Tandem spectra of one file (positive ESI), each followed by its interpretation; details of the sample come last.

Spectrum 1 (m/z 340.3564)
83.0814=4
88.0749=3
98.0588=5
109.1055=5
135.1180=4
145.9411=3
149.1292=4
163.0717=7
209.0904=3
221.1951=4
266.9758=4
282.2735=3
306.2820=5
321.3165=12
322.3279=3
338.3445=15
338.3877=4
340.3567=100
Ion formula probably C22H46NO+. A better scan would help confirm this. Observed at 514 s.

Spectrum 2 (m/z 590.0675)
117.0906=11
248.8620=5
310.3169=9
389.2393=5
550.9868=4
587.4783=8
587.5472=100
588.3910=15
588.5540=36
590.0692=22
Reads as inorganic or metal-containing ion. Confidence 0.80. Observed at 552 s.

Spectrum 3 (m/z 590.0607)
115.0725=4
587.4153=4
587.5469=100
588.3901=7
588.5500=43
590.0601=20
Reads as inorganic or metal-containing ion. A better scan would help confirm this. Confidence 0.78. Observed at 551 s.

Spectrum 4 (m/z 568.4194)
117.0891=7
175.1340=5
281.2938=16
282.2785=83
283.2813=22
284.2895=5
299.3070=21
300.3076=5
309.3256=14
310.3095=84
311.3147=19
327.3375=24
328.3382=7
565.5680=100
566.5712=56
Ion formula probably C32H58NO7+. A better scan would help confirm this. Much of the strong signal is not assigned to this ion. Observed at 549 s.

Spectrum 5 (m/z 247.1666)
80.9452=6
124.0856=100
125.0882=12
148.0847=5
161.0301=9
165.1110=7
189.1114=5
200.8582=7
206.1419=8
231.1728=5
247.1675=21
The ion is C12H19N6+. A better scan would help confirm this. Observed at 571 s.

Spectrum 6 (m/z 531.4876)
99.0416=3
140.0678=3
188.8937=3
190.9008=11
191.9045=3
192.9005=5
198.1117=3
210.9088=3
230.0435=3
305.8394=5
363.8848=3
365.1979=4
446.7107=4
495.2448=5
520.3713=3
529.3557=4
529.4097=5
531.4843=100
Ion formula probably C32H64N2NaO2+. This ion alone may not settle the call. Observed at 582 s.

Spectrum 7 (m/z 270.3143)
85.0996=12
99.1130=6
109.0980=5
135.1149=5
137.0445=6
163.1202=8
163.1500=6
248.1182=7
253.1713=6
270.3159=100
Ion formula probably C18H40N+. Observed at 524 s.

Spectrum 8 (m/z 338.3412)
81.0698=2 <C6H9+>
83.0846=5 <C6H11+>
95.0838=3
97.0997=6
100.0758=2 <C5H10NO+>
109.0992=2
111.1148=3
114.0884=3
125.0972=2
128.1047=2
135.1161=3 <C10H15+>
156.1369=2 <C9H18NO+ loss of C13H26>
184.1672=2
240.2312=2 <C15H30NO+ loss of C7H14>
303.3030=6 <C22H39+ loss of H2O + NH3>
321.3150=16 <C22H41O+ loss of NH3>
322.3193=5
338.3415=100 <precursor>
Tentatively the lipid FA 22:1 amide (C22H43NO, [M+H]+). Confidence 0.50. Observed at 502 s.

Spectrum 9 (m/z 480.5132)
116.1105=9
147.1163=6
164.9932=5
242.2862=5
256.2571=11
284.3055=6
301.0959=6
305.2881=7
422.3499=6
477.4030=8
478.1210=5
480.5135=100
Ion formula probably C32H66NO+. Observed at 568 s.

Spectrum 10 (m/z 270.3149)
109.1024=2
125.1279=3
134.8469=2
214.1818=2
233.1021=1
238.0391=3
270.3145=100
Ion formula probably C18H40N+. Observed at 557 s.

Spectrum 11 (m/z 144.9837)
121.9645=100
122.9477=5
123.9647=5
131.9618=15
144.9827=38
Ion formula probably C5H2N2NaS+. A better scan would help confirm this. Much of the strong signal is not assigned to this ion. Observed at 583 s.

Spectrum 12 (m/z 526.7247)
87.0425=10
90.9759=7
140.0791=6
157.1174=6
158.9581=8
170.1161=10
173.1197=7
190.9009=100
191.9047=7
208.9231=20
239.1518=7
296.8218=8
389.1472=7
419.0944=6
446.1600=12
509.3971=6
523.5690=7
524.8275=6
Reads as inorganic or metal-containing ion. A better scan would help confirm this. Confidence 0.74. Observed at 557 s.

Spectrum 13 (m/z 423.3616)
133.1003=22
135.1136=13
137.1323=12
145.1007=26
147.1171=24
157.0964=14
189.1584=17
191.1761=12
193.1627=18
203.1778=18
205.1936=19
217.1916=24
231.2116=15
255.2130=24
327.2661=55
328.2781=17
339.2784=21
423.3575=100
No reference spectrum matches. No formula scored well. Fragments with one fitting formula: 147.1171 C11H15+, 145.1007 C11H13+, 137.1323 C10H17+, 133.1003 C10H13+. Observed at 503 s.

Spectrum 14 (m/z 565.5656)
281.2942=14 <C18H37N2+>
282.2781=63 <C18H36NO+>
283.2820=9
284.2831=3
299.3051=17 <C18H39N2O+>
300.3075=5
309.3298=11
310.3105=61 <C20H40NO+>
311.3131=15
327.3369=12 <C20H43N2O+>
328.3427=5
565.5672=100 <precursor>
[M+H]+ of C36H72N2O2; probably N-[2-(hexadecanoylamino)ethyl]octadecanamide, CCCCCCCCCCCCCCCCCC(=O)NCCNC(=O)CCCCCCCCCCCCCCC or a near isomer. Class: Fatty Acyls. Confidence 0.73. Observed at 539 s.
Chance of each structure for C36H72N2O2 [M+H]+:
N-[2-(hexadecanoylamino)ethyl]octadecanamide, CCCCCCCCCCCCCCCCCC(=O)NCCNC(=O)CCCCCCCCCCCCCCC: 73%
none of these: 27%

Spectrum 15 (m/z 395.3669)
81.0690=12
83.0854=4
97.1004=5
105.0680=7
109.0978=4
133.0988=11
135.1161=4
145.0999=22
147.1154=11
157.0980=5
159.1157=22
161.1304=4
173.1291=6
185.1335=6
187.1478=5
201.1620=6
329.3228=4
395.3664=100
Ion formula probably C29H47+. A better scan would help confirm this. Observed at 504 s.

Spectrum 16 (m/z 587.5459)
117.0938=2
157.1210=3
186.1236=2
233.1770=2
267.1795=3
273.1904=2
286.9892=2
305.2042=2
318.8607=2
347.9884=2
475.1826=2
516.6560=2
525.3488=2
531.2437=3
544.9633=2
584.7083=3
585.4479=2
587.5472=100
The ion is C36H72N2NaO2+. This ion alone may not settle the call. Observed at 545 s.

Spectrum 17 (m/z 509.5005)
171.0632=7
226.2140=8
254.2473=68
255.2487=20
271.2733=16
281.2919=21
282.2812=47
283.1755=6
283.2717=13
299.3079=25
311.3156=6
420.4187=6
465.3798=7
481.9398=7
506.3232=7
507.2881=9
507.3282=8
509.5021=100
Ion formula probably C32H65N2O2+. A better scan would help confirm this. Observed at 582 s.

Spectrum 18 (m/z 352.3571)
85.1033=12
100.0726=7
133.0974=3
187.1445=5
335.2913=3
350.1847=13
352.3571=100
Ion formula probably C23H46NO+. A better scan would help confirm this. Observed at 510 s.

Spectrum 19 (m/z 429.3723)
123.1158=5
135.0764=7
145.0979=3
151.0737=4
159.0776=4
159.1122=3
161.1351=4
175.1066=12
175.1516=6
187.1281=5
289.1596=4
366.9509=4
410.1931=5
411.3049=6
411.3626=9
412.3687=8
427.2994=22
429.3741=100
The ion is C29H49O2+. Observed at 512 s.

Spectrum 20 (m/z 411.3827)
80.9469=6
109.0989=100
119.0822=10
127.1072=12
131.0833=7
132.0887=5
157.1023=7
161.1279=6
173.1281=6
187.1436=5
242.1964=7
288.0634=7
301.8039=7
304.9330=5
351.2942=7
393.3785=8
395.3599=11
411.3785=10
The ion is C26H51O3+. A better scan would help confirm this. Much of the strong signal is not assigned to this ion. Observed at 504 s.

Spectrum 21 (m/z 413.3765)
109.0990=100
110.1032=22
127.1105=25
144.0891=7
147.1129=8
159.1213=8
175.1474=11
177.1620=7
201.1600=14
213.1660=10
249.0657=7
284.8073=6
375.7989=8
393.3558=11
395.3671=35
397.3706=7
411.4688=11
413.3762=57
Ion formula probably C29H49O+. Much of the strong signal is not assigned to this ion. Observed at 505 s.

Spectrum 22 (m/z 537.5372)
81.0703=11 <C6H9+>
87.0411=8
118.0946=8
239.8883=9
247.2474=8
274.2799=7
282.2781=100 <C18H36NO+>
291.2199=11
299.2994=12
310.3345=9
353.3126=11
374.0877=11
377.0700=8
447.3067=11
474.8334=10
511.2812=8
522.9410=8
537.5348=26 <precursor>
Ion formula probably C34H69N2O2+. Confidence 0.70. Observed at 530 s.
Chance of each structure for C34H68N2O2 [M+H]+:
N-[2-(hexadecanoylamino)ethyl]hexadecanamide, CCCCCCCCCCCCCCCC(=O)NCCNC(=O)CCCCCCCCCCCCCCC: 38%
2-hexyl-N-[2-(2-hexyldecanoylamino)ethyl]decanamide, CCCCCCCCC(CCCCCC)C(=O)NCCNC(=O)C(CCCCCC)CCCCCCCC: 9%
none of these: 53%

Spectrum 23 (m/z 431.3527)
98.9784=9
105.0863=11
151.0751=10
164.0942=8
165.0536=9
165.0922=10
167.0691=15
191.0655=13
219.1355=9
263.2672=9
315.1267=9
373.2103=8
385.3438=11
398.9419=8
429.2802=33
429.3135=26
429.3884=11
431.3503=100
The ion is C28H47O3+. A better scan would help confirm this. Observed at 554 s.

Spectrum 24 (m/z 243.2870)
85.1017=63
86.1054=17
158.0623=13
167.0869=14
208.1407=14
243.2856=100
Ion formula probably C16H36N+. The selected precursor is its M+1 isotope peak. Confidence 0.85. Observed at 517 s.

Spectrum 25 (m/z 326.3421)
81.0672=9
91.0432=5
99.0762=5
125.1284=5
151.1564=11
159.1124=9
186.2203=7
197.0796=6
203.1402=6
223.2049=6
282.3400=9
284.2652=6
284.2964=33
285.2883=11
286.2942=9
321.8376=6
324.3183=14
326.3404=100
Ion formula probably C21H44NO+. Observed at 507 s.

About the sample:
Organism: Homo sapiens
Mass spectrometer: maXis
Study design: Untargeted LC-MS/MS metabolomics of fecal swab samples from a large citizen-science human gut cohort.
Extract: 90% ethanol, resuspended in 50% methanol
Material: feces
Project: AmericanGut3K dataset
Accession: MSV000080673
